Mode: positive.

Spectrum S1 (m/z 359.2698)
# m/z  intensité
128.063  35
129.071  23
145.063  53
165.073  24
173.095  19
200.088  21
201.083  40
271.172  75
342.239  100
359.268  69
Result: By mass alone: 129.071 C10H9+. No formula scored well. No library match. RT = 1386 s

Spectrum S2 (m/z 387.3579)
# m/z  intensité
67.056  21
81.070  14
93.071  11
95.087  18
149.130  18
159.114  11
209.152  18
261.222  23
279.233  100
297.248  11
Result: By mass alone: 95.087 C7H11+, 93.071 C7H9+, 81.070 C6H9+. No formula scored well. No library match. RT = 1386 s

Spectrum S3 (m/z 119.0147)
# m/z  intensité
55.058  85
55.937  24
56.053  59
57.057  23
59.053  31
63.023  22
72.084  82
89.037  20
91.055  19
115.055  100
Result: No formula scored well. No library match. RT = 1387 s

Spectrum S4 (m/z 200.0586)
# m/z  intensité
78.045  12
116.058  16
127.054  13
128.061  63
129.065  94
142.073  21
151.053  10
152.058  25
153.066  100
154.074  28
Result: No formula scored well. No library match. RT = 1387 s

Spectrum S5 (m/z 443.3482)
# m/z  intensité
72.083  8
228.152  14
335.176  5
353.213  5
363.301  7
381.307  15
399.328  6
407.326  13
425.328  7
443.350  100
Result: Neutral losses: 2 H2O to 407.326. No formula scored well. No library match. RT = 1389 s

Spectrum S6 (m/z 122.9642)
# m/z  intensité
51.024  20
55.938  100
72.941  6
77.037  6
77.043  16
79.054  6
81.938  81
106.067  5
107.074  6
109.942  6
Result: Reads as inorganic or metal-containing ion. RT = 1392 s

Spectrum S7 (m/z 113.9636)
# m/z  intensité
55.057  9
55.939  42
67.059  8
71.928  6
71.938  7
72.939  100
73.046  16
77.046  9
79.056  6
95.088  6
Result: Reads as inorganic or metal-containing ion. RT = 1393 s

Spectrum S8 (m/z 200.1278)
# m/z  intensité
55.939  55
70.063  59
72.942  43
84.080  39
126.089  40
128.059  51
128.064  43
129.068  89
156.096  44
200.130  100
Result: Ion formula probably C10H18NO3+. Much of the strong signal is not assigned to this ion. RT = 1393 s

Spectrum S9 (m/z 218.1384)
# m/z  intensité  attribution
70.068  8
83.051  4
84.083  23
110.098  7
128.109  5
132.966  4
156.104  11
182.113  5
200.127  100  C10H18NO3+ (loss of H2O)
218.138  5  precursor
Result: Ion formula probably C10H20NO4+. This ion alone may not settle the call. RT = 1393 s

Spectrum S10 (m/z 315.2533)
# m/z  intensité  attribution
67.056  26
81.074  19
93.073  11
95.084  19
123.114  13
133.100  12  C10H13+ (loss of C8H22O4)
149.131  22
159.119  11
167.144  11  C11H19O+ (loss of C7H16O3)
279.233  100  C18H31O2+ (loss of 2 H2O)
Result: Ion formula probably C18H35O4+. This spectrum alone may not be enough to confirm it. RT = 1394 s

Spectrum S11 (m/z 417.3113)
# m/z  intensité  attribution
128.106  22  C7H14NO+
135.081  7  C9H11O+
147.079  6
157.098  6  C7H13N2O2+
175.112  11  C12H15O+
185.095  6  C13H13O+
273.183  6  C18H25O2+ (loss of C7H16N2O)
290.211  6  C18H28NO2+ (loss of C7H13NO)
344.262  30
417.310  100  precursor
Result: Ion formula probably C25H41N2O3+. RT = 1394 s

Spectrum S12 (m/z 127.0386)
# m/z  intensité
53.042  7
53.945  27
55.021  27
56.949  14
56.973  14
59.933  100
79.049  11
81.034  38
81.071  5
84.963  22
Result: Ion formula probably C6H7O3+. Much of the strong signal is not assigned to this ion. RT = 1395 s

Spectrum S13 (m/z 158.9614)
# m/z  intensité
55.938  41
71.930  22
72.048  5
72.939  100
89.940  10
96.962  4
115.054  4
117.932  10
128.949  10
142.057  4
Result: Reads as inorganic or metal-containing ion. RT = 1395 s

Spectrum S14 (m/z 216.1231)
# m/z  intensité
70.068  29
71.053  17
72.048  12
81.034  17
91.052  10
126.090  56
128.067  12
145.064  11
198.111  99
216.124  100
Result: Ion formula probably C10H18NO4+. This spectrum alone may not be enough to confirm it. RT = 1395 s

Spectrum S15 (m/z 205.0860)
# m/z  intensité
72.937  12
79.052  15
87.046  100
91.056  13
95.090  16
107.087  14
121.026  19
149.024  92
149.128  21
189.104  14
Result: Neutral losses: C4H8 to 149.024. No formula scored well. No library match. RT = 1396 s

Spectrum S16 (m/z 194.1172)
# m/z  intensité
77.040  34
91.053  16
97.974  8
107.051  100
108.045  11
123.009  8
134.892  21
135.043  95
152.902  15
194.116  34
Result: Ion formula probably C11H16NO2+. This spectrum alone may not be enough to confirm it. RT = 1397 s

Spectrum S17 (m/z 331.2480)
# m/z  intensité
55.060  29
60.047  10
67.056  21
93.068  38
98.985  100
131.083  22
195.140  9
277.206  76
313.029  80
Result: Ion formula probably C18H35O5+. This ion alone may not settle the call. Much of the strong signal is not assigned to this ion. RT = 1397 s

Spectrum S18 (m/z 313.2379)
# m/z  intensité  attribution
55.058  26
67.055  27  C5H7+
71.086  23  C5H11+
81.071  25  C6H9+
83.050  29  C5H7O+
109.101  50  C8H13+
141.128  58  C9H17O+ (loss of C9H16O3)
155.108  39
277.215  100  C18H29O2+ (loss of 2 H2O)
295.230  89
Result: Ion C18H33O4+, likely [M+H]+ of C18H32O4; structure open. Class: Fatty Acyls. RT = 1398 s

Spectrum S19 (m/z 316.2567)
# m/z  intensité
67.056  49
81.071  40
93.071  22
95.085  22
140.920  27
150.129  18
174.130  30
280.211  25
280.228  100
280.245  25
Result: By mass alone: 95.085 C7H11+, 93.071 C7H9+, 81.071 C6H9+. No formula scored well. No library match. RT = 1400 s

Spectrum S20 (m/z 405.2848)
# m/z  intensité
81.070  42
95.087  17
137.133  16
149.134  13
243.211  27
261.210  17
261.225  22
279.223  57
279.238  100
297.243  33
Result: By mass alone: 137.133 C10H17+, 95.087 C7H11+, 81.070 C6H9+. No formula scored well. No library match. RT = 1401 s

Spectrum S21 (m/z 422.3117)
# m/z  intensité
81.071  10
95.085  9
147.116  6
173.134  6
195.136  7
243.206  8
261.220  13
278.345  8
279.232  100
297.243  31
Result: By mass alone: 81.071 C6H9+. No formula scored well. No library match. RT = 1401 s

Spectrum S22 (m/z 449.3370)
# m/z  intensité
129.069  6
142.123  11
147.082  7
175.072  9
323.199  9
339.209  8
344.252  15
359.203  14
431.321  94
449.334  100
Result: Ion formula probably C26H45N2O4+. RT = 1401 s

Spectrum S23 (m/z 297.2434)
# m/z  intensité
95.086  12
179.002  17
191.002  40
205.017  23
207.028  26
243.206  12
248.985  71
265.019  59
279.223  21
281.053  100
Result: Reads as siloxane background ion. RT = 1402 s

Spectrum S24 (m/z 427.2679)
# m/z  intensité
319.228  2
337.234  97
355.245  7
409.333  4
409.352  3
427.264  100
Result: Tentative formulas, best first: C21H40NaO7+ 0.09. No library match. RT = 1402 s

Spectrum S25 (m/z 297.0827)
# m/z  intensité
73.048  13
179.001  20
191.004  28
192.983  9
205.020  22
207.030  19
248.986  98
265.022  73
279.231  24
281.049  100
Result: Reads as siloxane background ion. RT = 1403 s

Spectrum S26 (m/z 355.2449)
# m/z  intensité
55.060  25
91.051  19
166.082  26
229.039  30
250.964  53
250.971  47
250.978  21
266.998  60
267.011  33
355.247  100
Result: Ion formula probably C20H35O5+. A better scan would help confirm this. RT = 1403 s

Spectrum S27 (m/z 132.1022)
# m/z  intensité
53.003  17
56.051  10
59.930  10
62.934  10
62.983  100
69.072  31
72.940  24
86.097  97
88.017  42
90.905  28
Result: Ion C6H14NO2+, likely [M+H]+ of C6H13NO2; structure open. Much of the strong signal is not assigned to this ion. RT = 1403 s

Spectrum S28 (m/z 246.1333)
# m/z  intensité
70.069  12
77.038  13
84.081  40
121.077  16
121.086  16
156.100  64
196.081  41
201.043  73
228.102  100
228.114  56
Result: Neutral losses: C6H10O5 to 84.081. By mass alone: 121.086 C5H13O3+, 84.081 C5H10N+. No formula scored well. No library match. RT = 1404 s

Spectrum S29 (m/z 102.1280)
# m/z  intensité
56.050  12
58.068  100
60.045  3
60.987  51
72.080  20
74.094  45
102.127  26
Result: Ion formula probably C6H16N+. This spectrum alone may not be enough to confirm it. Much of the strong signal is not assigned to this ion. RT = 1404 s

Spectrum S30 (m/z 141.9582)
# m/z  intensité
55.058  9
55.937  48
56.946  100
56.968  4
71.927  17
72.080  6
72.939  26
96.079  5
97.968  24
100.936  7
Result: Reads as inorganic or metal-containing ion. RT = 1405 s

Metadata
Source given for the study: vinegar
Acquired on: Agilent 5977B,  TripleTOF5600
Material: commercial vinegar
Data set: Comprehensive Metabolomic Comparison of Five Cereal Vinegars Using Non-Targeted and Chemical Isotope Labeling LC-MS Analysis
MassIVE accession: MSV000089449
